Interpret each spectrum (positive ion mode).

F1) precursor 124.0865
strong (>30%): 124.087 [C6H10N3+ (precursor)]
weak (<5%): 83.059 [C4H7N2+ (C2H3N lost)] 116.971
ID: Ion formula C6H10N3+; adduct and structure open. This scan alone may not settle the call. tR 472 s.

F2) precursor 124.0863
strong (>30%): 124.087 [C6H10N3+ (precursor)]
medium (5-30%): 83.061 [C4H7N2+ (C2H3N lost)]
weak (<5%): 96.050 106.075 116.970
ID: Best ion formula, uncertain: C6H10N3+. tR 480 s.

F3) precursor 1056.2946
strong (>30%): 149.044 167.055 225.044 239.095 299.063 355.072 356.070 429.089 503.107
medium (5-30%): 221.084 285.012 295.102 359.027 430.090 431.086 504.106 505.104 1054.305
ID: Likely siloxane background ion. This scan alone may not settle the call. tR 483 s.

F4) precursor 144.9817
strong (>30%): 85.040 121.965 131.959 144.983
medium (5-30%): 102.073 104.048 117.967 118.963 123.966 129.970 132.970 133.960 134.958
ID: Likely inorganic or metal-containing ion. tR 506 s.

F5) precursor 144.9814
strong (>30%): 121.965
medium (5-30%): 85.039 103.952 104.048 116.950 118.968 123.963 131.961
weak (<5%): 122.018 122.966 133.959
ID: Likely inorganic or metal-containing ion. tR 507 s.

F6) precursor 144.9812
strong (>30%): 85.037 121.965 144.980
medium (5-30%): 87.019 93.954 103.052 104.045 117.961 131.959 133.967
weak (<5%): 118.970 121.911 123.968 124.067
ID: Best ion formula, uncertain: C2H7ClO3P+. This scan alone may not settle the call. Some main peaks are unassigned, so the spectrum may be mixed. tR 508 s.

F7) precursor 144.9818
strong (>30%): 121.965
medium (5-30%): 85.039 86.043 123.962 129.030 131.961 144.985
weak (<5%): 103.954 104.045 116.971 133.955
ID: Likely inorganic or metal-containing ion. tR 509 s.

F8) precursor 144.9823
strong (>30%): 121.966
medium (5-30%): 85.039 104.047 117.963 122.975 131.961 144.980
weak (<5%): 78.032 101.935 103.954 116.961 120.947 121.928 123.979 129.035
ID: Likely inorganic or metal-containing ion. tR 513 s.

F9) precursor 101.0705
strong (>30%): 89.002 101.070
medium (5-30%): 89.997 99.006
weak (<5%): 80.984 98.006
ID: Best ion formula, uncertain: C4H9N2O+. This scan alone may not settle the call. tR 516 s.

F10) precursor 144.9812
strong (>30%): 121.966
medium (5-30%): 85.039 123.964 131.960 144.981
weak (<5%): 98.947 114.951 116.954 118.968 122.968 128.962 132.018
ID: Best ion formula, uncertain: C2H7ClO3P+. This scan alone may not settle the call. Some main peaks are unassigned, so the spectrum may be mixed. tR 518 s.

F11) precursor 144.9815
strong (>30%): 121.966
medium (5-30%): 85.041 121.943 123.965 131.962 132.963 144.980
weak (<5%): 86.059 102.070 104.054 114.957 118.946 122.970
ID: Likely inorganic or metal-containing ion. tR 521 s.

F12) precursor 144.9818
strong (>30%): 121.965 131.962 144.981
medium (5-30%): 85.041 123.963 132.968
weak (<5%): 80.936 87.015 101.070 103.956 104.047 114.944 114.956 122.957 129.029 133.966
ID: Likely inorganic or metal-containing ion. tR 522 s.

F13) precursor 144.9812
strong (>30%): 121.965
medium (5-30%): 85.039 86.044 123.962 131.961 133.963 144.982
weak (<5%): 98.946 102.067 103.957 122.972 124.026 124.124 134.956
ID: Likely inorganic or metal-containing ion. tR 526 s.

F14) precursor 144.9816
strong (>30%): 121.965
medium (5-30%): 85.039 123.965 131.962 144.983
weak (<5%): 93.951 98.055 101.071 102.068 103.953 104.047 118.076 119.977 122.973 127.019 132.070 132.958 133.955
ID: Likely inorganic or metal-containing ion. tR 528 s.

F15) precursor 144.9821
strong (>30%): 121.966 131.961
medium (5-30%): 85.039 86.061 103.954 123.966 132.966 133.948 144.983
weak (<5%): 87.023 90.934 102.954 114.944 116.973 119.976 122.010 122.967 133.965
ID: Likely inorganic or metal-containing ion. tR 534 s.

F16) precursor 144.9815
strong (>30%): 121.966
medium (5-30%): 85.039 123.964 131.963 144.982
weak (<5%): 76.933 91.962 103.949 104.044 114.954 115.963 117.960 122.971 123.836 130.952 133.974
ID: Likely inorganic or metal-containing ion. tR 538 s.

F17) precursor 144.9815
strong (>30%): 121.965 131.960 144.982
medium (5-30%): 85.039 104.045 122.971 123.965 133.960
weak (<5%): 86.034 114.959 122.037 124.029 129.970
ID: Likely inorganic or metal-containing ion. tR 539 s.

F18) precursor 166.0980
strong (>30%): 124.086 [C6H10N3+ (C2H2O lost)] 125.083 166.096 [C8H12N3O+ (precursor)]
medium (5-30%): 80.946 82.026 84.046 85.075 [C4H9N2+ (C4H3NO lost)] 108.045 [C6H6NO+ (C2H6N2 lost)] 109.047 120.080 126.102 147.096 148.088 149.072 150.062 151.017
ID: Best ion formula, uncertain: C8H12N3O+. This scan alone may not settle the call. tR 539 s.

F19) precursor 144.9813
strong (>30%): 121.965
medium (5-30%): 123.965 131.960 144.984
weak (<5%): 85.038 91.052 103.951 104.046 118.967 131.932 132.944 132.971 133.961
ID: Likely inorganic or metal-containing ion. tR 540 s.

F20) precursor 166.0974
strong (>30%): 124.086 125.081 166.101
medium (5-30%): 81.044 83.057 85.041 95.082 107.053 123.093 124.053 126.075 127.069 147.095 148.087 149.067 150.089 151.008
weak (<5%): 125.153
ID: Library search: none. Formula: undetermined. Neutral losses: H2O to 148.087, C2H2O to 124.086. tR 541 s.

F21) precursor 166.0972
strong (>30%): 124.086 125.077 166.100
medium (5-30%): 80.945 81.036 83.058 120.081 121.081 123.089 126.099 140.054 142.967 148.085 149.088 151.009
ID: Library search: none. Formula: undetermined. Neutral losses: H2O to 148.085, C2H2O to 124.086. Fragments with one fitting formula: 120.081 C8H10N+. tR 547 s.

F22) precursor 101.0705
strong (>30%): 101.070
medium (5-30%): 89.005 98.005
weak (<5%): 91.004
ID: Best ion formula, uncertain: C4H9N2O+. This scan alone may not settle the call. tR 548 s.

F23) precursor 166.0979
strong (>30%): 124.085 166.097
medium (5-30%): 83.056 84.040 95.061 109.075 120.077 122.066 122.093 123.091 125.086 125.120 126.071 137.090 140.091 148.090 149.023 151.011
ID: Ion formula C8H12N3O+; adduct and structure open. This scan alone may not settle the call. tR 548 s.

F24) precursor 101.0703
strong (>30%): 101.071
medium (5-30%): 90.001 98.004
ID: Best ion formula, uncertain: C4H9N2O+. This scan alone may not settle the call. tR 548 s.

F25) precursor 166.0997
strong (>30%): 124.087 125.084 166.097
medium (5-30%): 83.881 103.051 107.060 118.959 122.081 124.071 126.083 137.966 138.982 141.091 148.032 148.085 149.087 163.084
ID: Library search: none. Formula: undetermined. tR 548 s.

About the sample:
Organism listed for the study: Homo sapiens
Mass spectrometer: maXis
Preparation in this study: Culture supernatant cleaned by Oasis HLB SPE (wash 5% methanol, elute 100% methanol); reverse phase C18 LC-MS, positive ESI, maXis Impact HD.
Setting: anaerobic
Material: culture supernatant
Method: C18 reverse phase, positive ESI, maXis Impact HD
Strain: Lachnospiraceae sp. F0167
Medium: tryptic soy broth
Extract: SPE, 100% methanol elution
Title: HMP cultures full set
Tags: bacteria, cultures, gut
MassIVE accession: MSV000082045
